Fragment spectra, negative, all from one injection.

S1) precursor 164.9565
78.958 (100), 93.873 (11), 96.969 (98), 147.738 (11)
Tentative composition C2H3ClNaO5-. Another ion of the same compound would help confirm this. Retention time: 3.8 min. Collision energy 57.
Peak assignments: 96.969 CH2ClO3-; 78.958 CClO2-

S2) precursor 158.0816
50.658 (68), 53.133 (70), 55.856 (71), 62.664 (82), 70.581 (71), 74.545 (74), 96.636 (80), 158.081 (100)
Tentative composition C7H12NO3-. This scan alone may not settle the call. Much of the strong signal is not assigned to this ion. Retention time: 3.8 min. Collision energy 57.

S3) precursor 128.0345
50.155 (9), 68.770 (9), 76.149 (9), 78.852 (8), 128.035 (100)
Tentative composition C5H6NO3-. This scan alone may not settle the call. Retention time: 3.8 min. Collision energy 57.

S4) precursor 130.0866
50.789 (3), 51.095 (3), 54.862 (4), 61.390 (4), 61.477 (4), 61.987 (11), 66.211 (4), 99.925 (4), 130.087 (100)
Tentative composition C6H12NO2-. This scan alone may not settle the call. Retention time: 3.8 min. Collision energy 57.

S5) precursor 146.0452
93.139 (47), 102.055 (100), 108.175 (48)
Likely glutamic acid, NC(CCC(=O)O)C(=O)O (C5H9NO4, [M-H]-). This scan alone may not settle the call. Retention time: 3.8 min. Collision energy 57.
Peak assignments: 102.055 C4H8NO2-
Chance of each structure for C5H9NO4 [M-H]-: 0.84 glutamic acid, NC(CCC(=O)O)C(=O)O; 0.16 something else

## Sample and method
Instrument: Thermo Q Exactive HF hybrid Orbitrap
Sample: treatment: Alosetronmonohydrochloride; run type: medium control; dose: 20 µM; medium: Brain Heart Infusion; material: bacterial growth medium; chromatography: HILIC; ACQUITY UPLC BEH Amide (150 x 2.1mm,1.7um)
Dataset: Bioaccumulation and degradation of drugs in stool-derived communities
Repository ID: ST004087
